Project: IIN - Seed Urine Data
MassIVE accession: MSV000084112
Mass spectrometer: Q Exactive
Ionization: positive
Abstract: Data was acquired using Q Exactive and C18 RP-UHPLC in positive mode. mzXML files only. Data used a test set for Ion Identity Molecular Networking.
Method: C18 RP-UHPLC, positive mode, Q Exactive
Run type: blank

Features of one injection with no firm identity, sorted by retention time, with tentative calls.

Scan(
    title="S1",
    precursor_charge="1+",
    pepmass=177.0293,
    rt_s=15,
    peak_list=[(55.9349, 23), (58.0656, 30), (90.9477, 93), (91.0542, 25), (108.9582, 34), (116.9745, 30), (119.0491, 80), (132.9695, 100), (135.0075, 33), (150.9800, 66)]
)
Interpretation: Likely inorganic or metal-containing ion. Estimated probability 0.80.

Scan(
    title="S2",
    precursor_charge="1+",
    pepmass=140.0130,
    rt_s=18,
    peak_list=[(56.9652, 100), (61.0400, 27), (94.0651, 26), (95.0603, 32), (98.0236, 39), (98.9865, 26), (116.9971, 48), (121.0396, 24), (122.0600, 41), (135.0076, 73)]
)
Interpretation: No confident formula. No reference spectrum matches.

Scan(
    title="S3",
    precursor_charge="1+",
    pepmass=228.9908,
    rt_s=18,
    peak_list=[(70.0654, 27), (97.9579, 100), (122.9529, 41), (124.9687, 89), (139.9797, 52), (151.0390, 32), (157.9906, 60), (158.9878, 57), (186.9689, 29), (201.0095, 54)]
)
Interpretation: No confident formula. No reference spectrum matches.

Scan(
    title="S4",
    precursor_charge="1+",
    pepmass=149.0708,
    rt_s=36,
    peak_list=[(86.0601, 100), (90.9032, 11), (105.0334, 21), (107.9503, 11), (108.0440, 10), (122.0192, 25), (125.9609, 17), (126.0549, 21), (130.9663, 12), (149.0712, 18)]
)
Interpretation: C8H9N2O+; most likely C8H8N2O as [M+H]+. No structure assigned.

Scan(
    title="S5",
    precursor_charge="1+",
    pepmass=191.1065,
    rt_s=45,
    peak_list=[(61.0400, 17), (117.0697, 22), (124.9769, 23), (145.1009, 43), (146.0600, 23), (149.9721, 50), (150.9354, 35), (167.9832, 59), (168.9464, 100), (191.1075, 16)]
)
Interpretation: Ion formula C12H15O2+; adduct and structure open. May be an in-source fragment. Much of the strong signal is not assigned to this ion.

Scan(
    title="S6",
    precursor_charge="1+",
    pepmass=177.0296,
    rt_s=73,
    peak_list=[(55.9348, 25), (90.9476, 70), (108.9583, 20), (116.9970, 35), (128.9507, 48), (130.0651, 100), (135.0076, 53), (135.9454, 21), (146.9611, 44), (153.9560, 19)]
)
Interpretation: No confident formula. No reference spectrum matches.

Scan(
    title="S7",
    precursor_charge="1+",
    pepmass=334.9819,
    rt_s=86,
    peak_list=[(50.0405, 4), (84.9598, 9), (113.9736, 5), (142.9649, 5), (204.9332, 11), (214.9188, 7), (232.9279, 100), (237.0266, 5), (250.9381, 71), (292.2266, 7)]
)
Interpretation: Likely inorganic or metal-containing ion. Estimated probability 0.80.

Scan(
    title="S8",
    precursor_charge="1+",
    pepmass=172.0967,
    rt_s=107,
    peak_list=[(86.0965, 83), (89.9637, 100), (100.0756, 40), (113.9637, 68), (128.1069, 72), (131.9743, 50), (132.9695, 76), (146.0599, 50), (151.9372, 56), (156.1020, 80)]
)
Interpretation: Best ion formula, uncertain: C8H14NO3+. Much of the strong signal is not assigned to this ion.

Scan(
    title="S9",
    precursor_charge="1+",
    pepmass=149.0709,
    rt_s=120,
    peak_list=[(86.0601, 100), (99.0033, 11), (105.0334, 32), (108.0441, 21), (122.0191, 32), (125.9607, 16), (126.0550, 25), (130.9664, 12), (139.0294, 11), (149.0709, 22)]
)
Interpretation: C8H9N2O+; most likely C8H8N2O as [M+H]+. No structure assigned.

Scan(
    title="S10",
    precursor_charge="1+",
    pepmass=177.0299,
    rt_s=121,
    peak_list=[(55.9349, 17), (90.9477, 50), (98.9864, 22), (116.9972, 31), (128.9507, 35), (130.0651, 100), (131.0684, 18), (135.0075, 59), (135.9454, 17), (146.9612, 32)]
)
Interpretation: No confident formula. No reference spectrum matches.

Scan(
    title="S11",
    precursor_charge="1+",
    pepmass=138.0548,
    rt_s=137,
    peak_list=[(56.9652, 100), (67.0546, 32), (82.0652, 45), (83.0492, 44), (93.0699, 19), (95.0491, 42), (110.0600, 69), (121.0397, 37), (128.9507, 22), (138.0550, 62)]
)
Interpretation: Ion formula C7H8NO2+; adduct and structure open. Estimated probability 0.98.
Peaks:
67.0546 C5H7+
82.0652 C5H8N+
83.0492 C5H7O+
95.0491 C6H7O+
110.0600 C6H8NO+
138.0550 precursor

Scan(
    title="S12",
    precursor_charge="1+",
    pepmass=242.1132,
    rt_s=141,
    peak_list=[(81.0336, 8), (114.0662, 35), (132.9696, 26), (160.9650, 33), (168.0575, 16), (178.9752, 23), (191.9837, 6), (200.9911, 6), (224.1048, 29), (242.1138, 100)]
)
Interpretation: Fragments with one fitting formula: 114.0662 C4H8N3O+, 81.0336 C5H5O+. No confident formula. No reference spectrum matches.

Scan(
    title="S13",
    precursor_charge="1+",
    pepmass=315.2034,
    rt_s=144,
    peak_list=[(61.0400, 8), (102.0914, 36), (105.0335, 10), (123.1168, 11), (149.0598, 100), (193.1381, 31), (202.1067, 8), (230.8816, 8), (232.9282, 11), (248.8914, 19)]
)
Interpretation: Fragments with one fitting formula: 123.1168 C9H15+, 102.0914 C5H12NO+. No confident formula. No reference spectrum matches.

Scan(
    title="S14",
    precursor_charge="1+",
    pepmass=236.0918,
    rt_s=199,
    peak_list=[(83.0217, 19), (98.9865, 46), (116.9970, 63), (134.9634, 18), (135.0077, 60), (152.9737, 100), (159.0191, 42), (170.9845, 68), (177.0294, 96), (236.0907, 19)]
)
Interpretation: Likely calcium adduct ion: CaC6H18N3O4+. Estimated probability 0.68.

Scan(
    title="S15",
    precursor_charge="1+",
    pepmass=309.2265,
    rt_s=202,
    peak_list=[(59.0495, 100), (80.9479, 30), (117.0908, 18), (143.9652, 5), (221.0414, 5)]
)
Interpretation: [M+H]+ of C15H32O6, probably PPG (5), CC(O)COC(C)COC(C)COC(C)COC(C)CO. Class: Organooxygen compounds. Estimated probability 0.72.
Peaks:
59.0495 C3H7O+
117.0908 C6H13O2+
Chance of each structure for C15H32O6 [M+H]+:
72% PPG (5), CC(O)COC(C)COC(C)COC(C)COC(C)CO
11% CC(O)COC(C)COCC(C)OCC(C)OCC(C)O
4% CC(O)COCC(C)OC(C)COCC(C)OC(C)CO
13% none of these

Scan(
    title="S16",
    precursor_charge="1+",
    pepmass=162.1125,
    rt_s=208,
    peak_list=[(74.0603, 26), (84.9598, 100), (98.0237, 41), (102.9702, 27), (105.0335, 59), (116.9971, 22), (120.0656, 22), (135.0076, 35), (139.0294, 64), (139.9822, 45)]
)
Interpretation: Best ion formula, uncertain: C7H16NO3+. Much of the strong signal is not assigned to this ion.

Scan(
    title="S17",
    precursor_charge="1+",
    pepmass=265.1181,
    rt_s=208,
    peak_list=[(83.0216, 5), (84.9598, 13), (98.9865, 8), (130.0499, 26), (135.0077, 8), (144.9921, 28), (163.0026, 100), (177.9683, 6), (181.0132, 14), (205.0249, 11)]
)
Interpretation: [M+H]+ of C13H16N2O4; best candidate, uncertain: Phenylacetylglutamine, NC(=O)CCC(NC(=O)Cc1ccccc1)C(=O)O. This spectrum alone may not be enough to confirm it. Estimated probability 0.60.
Peaks:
130.0499 C5H8NO3+
Chance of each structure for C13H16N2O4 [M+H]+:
60% Phenylacetylglutamine, NC(=O)CCC(NC(=O)Cc1ccccc1)C(=O)O
40% none of these

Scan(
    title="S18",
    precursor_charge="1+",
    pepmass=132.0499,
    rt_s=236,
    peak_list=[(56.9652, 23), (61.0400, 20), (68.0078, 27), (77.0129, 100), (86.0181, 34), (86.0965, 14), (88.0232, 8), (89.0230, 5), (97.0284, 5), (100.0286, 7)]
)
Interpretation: No confident formula. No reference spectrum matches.

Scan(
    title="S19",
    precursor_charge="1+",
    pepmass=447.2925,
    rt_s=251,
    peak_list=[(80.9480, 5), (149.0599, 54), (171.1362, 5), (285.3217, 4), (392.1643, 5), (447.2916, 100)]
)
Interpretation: [M+Na]+ of C21H44O8, probably PPG (7), CC(O)COC(C)COC(C)COC(C)COC(C)COC(C)COC(C)CO. This ion alone may not settle the call. Estimated probability 0.80.
Peaks:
149.0599 C9H9O2+
447.2916 precursor

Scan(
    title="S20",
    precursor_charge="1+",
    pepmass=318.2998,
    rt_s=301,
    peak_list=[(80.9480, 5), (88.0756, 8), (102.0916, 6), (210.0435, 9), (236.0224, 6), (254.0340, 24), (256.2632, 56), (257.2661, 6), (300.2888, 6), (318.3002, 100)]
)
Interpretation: C18H40NO3+; most likely C18H39NO3 as [M+H]+. No structure assigned. Estimated probability 0.72.
Peaks:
88.0756 C4H10NO+
102.0916 C5H12NO+
256.2632 C16H34NO+
300.2888 C18H38NO2+
318.3002 precursor

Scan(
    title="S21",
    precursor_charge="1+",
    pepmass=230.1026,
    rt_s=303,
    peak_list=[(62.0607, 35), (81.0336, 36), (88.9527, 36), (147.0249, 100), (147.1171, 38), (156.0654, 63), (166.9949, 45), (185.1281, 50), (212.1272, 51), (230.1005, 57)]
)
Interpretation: Fragments with one fitting formula: 156.0654 C7H10NO3+, 81.0336 C5H5O+, 62.0607 C2H8NO+. No confident formula. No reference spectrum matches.

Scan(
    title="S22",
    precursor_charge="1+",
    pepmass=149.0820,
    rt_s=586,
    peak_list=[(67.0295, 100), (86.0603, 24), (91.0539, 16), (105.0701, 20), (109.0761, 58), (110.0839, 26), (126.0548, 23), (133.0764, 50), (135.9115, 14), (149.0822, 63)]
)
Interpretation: Ion formula C7H9N4+; adduct and structure open.

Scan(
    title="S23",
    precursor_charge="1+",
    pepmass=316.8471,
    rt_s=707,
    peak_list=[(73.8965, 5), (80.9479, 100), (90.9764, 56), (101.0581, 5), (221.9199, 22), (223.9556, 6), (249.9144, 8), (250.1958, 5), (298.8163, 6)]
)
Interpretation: Likely inorganic or metal-containing ion. Estimated probability 0.80.

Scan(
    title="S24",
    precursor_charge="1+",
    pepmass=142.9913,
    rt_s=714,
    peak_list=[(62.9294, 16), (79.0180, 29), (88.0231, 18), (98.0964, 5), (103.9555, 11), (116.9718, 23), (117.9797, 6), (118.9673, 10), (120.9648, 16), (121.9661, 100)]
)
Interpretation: Likely inorganic or metal-containing ion. Estimated probability 0.80.
